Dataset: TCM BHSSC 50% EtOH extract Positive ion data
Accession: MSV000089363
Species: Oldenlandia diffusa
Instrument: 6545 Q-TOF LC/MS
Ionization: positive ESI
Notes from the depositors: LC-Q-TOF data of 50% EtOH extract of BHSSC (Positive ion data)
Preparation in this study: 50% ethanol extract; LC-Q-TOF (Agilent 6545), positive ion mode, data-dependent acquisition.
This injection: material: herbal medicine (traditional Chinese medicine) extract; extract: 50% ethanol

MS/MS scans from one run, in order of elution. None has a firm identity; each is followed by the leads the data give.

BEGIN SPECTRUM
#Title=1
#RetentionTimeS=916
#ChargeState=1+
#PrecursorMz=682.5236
105.0695 <30> "C8H9+"
107.0851 <29> "C8H11+"
109.1012 <65> "C8H13+"
113.0595 <23> "C6H9O2+"
117.0693 <11> "C9H9+"
119.0857 <52> "C9H11+"
121.1006 <19>
123.1165 <30> "C9H15+"
133.1017 <46>
135.1166 <41> "C10H15+"
137.1323 <11> "C10H17+"
145.1005 <16> "C11H13+"
147.1161 <19> "C11H15+"
149.1313 <27> "C11H17+"
153.1261 <15> "C10H17O+"
155.1057 <14> "C9H15O2+"
157.1003 <13> "C12H13+"
159.1144 <13>
161.1305 <20>
163.1473 <16> "C12H19+"
165.1256 <21> "C11H17O+"
167.1397 <12>
169.0987 <13>
171.1140 <13>
189.1633 <14> "C14H21+"
199.1466 <19> "C15H19+"
205.1561 <14>
229.1443 <26> "C15H19NO+•"
253.1569 <13> "C18H21O+"
265.1782 <18> "C16H25O3+"
269.1754 <13> "C18H23NO+•"
275.1990 <50> "C18H27O2+"
293.1757 <19> "C20H23NO+•"
337.2715 <100> "C21H37O3+"
531.4000 <24>
571.4404 <18>
END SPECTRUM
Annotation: Best ion formula, uncertain: C39H72NO8+. Confidence 0.79.

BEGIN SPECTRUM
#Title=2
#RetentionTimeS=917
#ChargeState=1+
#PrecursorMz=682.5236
105.0701 <15> "C8H9+"
107.0852 <63> "C8H11+"
109.1009 <93> "C8H13+"
119.0851 <26> "C9H11+"
121.1013 <43>
123.1162 <27> "C9H15+"
133.1004 <32>
135.1158 <32> "C10H15+"
137.1338 <15>
145.1016 <10>
147.1158 <53> "C11H15+"
149.1312 <31> "C11H17+"
151.1108 <16> "C10H15O+"
153.1261 <13> "C10H17O+"
161.0945 <12> "C11H13O+"
161.1330 <22>
163.1112 <17> "C11H15O+"
175.1469 <21> "C13H19+"
177.1270 <11> "C12H17O+"
177.1639 <10> "C13H21+"
186.0955 <10>
189.1248 <13>
203.1401 <15>
219.1715 <15>
245.2245 <10> "C18H29+"
247.1662 <14>
263.2387 <13>
265.1828 <16>
275.1989 <66> "C18H27O2+"
291.1925 <17>
293.1735 <47> "C17H25O4+"
309.2057 <14> "C18H29O4+"
319.2581 <13>
337.2727 <100> "C21H37O3+"
531.4009 <35>
571.4330 <18> "C36H59O5+"
END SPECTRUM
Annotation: Best ion formula, uncertain: C39H72NO8+.

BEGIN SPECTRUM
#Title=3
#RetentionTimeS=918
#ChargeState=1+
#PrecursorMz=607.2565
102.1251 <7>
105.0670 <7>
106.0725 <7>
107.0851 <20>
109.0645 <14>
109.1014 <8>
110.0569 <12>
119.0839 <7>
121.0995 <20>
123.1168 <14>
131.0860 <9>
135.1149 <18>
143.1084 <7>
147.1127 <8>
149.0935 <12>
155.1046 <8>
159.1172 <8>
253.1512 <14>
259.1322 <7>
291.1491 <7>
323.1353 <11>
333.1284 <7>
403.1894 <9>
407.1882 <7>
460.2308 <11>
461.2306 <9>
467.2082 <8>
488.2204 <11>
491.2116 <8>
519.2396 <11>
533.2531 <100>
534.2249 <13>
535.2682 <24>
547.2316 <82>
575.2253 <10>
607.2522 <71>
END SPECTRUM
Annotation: Low-mass fragments fit 109.0645 C7H9O+, 107.0851 C8H11+.

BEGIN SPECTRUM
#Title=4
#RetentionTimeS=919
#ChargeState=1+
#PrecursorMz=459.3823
105.0696 <14> "C8H9+"
107.0490 <11> "C7H7O+"
107.0850 <73> "C8H11+"
109.1003 <100> "C8H13+"
111.0816 <11>
119.0853 <28> "C9H11+"
121.1010 <71>
123.1168 <12> "C9H15+"
125.0960 <8> "C8H13O+"
127.1112 <8> "C8H15O+"
133.1006 <54>
135.0789 <10> "C9H11O+"
135.1167 <16> "C10H15+"
143.0862 <9>
145.1016 <27>
147.0445 <14>
147.1158 <11> "C11H15+"
148.1167 <7>
149.1313 <26> "C11H17+"
153.1263 <11> "C10H17O+"
157.0973 <7>
158.1044 <9>
159.1162 <13> "C12H15+"
169.1209 <8> "C10H17O2+"
175.1491 <11>
177.1629 <10> "C13H21+"
179.0686 <7> "C10H11O3+"
179.1797 <6>
187.1478 <20> "C14H19+"
197.1283 <7>
215.1786 <10> "C16H23+"
229.1920 <16>
233.1870 <10>
263.0434 <9>
272.1018 <9>
291.0784 <22>
END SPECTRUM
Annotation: Ion C30H51O3+, likely [M+H]+ of C30H50O3; structure open. Confidence 0.83.

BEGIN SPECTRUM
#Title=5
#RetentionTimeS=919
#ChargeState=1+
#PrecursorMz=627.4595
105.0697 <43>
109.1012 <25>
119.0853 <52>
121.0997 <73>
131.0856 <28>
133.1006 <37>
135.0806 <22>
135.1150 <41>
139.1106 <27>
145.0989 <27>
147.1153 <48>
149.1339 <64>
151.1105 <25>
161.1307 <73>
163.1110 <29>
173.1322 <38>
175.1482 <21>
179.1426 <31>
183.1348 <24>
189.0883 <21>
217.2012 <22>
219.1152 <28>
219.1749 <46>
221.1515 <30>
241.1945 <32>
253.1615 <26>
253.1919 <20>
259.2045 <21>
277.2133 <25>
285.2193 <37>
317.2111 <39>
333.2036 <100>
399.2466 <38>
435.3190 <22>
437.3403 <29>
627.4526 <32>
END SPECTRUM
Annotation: Low-mass fragments fit 173.1322 C13H17+, 163.1110 C11H15O+, 119.0853 C9H11+, 109.1012 C8H13+, 105.0697 C8H9+.

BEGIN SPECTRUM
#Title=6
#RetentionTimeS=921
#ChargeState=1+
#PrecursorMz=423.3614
105.0687 <39> "C8H9+"
107.0852 <76> "C8H11+"
109.0651 <14> "C7H9O+"
109.1002 <100> "C8H13+"
111.0809 <15>
117.0689 <49> "C9H9+"
119.0850 <43> "C9H11+"
121.1006 <76>
123.1167 <58> "C9H15+"
125.0963 <13> "C8H13O+"
129.0682 <13> "C10H9+"
131.0855 <31> "C10H11+"
133.1011 <50>
135.1150 <52>
143.0669 <15>
143.0853 <31> "C11H11+"
145.1011 <37> "C11H13+"
147.1171 <32> "C11H15+"
149.0575 <14>
149.1320 <25> "C11H17+"
155.0864 <19>
157.1012 <53> "C12H13+"
158.1086 <11> "C12H14+•"
159.1165 <51> "C12H15+"
161.1318 <44> "C12H17+"
171.1154 <24> "C13H15+"
173.1322 <16> "C13H17+"
187.1452 <16>
195.1143 <20>
199.1490 <20>
213.1610 <22>
217.1581 <11> "C15H21O+"
231.1752 <12>
241.1942 <11> "C18H25+"
269.2281 <13>
292.1845 <14>
END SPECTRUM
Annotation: Best ion formula, uncertain: C30H47O+. Confidence 0.81.

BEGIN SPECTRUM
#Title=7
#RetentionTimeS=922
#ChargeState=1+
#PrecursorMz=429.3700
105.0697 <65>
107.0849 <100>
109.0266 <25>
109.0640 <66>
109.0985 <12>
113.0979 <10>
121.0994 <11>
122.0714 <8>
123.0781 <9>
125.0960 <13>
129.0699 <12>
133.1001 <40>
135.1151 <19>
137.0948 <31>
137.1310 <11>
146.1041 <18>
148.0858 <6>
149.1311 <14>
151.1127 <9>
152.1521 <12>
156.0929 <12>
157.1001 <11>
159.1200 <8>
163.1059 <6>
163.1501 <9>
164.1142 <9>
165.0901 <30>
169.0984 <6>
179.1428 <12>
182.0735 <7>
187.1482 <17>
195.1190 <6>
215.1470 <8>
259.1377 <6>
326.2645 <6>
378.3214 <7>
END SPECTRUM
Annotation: Low-mass fragments fit 157.1001 C12H13+, 149.1311 C11H17+, 148.0858 C8H10N3+, 125.0960 C8H13O+, 109.0640 C7H9O+, 107.0849 C8H11+, 105.0697 C8H9+.

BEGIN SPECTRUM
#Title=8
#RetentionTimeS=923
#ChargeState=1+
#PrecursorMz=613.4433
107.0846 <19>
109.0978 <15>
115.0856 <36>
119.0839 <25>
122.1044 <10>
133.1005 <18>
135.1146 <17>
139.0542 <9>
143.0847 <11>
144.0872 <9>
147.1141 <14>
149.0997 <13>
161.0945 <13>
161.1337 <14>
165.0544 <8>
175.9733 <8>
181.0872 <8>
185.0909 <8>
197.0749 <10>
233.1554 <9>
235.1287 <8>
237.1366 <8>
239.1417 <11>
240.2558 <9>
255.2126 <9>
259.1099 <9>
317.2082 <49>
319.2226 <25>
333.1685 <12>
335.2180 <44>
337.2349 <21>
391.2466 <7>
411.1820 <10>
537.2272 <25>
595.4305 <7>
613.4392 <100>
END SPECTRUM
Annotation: Precursor loses H2O to 595.4305. Low-mass fragments fit 143.0847 C11H11+, 115.0856 C5H11N2O+, 107.0846 C8H11+.

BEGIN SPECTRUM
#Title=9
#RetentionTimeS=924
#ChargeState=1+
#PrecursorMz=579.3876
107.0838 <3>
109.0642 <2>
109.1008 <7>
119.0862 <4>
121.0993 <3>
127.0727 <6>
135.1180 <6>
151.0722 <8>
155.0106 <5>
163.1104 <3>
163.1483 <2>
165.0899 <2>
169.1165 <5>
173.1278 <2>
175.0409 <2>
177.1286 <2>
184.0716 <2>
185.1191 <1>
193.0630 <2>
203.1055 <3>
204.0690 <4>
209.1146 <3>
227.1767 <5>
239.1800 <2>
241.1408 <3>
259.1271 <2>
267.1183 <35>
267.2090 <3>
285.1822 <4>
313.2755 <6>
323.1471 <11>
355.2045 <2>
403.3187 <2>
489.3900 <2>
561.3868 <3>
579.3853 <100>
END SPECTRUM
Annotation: Low-mass fragments fit 173.1278 C8H17N2O2+, 109.1008 C8H13+, 109.0642 C7H9O+.

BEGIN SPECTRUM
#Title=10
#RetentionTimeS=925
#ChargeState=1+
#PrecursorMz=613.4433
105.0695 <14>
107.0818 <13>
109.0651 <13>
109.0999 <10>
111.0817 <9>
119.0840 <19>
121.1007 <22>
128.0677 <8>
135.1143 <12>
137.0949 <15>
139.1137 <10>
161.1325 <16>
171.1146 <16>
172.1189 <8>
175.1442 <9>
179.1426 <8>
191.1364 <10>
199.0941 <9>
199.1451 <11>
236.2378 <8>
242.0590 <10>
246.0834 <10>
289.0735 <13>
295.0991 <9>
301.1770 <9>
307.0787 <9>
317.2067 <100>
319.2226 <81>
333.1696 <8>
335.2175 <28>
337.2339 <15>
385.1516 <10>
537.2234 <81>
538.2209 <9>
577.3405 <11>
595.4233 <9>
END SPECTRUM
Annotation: Low-mass fragments fit 105.0695 C8H9+.

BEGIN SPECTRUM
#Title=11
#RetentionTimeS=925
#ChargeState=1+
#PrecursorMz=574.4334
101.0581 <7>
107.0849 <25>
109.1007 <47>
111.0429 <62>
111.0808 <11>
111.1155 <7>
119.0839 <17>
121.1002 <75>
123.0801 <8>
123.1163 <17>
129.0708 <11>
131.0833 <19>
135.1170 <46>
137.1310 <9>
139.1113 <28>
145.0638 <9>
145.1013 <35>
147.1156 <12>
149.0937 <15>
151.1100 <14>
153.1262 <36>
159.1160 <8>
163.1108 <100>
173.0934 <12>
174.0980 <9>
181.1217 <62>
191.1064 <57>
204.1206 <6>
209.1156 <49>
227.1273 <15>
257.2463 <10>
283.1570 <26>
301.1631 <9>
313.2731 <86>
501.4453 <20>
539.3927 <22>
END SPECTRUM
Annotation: Low-mass fragments fit 163.1108 C11H15O+, 159.1160 C12H15+, 147.1156 C11H15+, 139.1113 C9H15O+, 123.1163 C9H15+, 123.0801 C8H11O+, 109.1007 C8H13+, 107.0849 C8H11+.

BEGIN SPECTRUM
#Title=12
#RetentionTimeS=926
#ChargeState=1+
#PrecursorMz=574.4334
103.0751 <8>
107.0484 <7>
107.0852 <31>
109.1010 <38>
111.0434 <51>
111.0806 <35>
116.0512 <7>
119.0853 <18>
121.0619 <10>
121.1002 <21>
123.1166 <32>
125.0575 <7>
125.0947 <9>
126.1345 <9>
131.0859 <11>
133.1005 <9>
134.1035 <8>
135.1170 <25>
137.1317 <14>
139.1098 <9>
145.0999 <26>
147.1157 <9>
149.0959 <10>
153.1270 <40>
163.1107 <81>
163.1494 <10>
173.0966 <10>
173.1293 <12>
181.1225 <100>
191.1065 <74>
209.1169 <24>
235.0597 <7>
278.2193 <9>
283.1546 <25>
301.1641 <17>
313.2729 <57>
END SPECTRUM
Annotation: Low-mass fragments fit 163.1107 C11H15O+, 153.1270 C10H17O+, 149.0959 C10H13O+, 147.1157 C11H15+, 145.0999 C11H13+, 137.1317 C10H17+, 123.1166 C9H15+, 119.0853 C9H11+, 111.0434 C6H7O2+, 109.1010 C8H13+, 107.0852 C8H11+, 107.0484 C7H7O+, 103.0751 C5H11O2+.

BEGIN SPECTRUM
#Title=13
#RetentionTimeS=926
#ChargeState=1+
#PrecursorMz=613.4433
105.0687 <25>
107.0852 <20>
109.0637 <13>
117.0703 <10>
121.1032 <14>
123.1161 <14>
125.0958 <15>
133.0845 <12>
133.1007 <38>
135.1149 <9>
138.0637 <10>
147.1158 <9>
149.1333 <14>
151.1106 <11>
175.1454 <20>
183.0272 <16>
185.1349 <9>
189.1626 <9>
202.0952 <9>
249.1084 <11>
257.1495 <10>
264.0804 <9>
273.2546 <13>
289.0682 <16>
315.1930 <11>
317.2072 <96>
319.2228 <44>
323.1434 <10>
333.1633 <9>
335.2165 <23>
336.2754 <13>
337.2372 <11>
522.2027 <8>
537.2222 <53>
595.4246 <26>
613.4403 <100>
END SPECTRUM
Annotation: Low-mass fragments fit 151.1106 C10H15O+, 147.1158 C11H15+, 125.0958 C8H13O+, 123.1161 C9H15+, 107.0852 C8H11+.

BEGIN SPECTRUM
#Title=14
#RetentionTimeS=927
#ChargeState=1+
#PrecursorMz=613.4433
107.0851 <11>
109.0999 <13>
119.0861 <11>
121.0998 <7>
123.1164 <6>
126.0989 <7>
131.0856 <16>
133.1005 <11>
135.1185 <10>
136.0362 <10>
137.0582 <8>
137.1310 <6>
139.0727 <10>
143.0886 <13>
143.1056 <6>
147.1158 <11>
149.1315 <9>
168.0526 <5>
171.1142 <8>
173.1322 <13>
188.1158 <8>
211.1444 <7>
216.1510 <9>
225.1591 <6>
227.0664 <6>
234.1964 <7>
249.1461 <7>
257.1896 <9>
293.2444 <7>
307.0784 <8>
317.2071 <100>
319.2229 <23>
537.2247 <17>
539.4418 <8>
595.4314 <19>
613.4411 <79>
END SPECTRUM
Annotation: Precursor loses H2O to 595.4314. Low-mass fragments fit 173.1322 C13H17+, 149.1315 C11H17+, 147.1158 C11H15+, 143.1056 C8H15O2+, 123.1164 C9H15+, 107.0851 C8H11+.

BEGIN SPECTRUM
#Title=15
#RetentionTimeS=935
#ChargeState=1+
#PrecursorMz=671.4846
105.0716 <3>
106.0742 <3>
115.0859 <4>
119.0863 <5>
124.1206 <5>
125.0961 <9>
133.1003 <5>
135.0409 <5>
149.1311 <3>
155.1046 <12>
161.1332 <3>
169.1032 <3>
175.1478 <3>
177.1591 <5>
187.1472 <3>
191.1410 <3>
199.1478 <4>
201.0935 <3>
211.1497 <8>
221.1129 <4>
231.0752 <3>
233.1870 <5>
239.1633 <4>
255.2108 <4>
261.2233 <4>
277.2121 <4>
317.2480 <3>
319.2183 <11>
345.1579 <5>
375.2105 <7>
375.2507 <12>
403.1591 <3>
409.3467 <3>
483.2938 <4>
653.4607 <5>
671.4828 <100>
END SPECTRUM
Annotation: Low-mass fragments fit 149.1311 C11H17+, 115.0859 C5H11N2O+.

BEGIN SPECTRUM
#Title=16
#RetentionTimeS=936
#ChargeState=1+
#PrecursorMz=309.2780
107.0454 <12>
107.0848 <9> "C8H11+"
109.0621 <29>
109.1011 <100> "C8H13+"
118.0767 <14> "C9H10+•"
119.0464 <10>
133.1004 <31>
169.0989 <8>
239.1586 <2>
251.0747 <3>
END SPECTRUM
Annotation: Best ion formula, uncertain: C20H37O2+. Confidence 0.89.
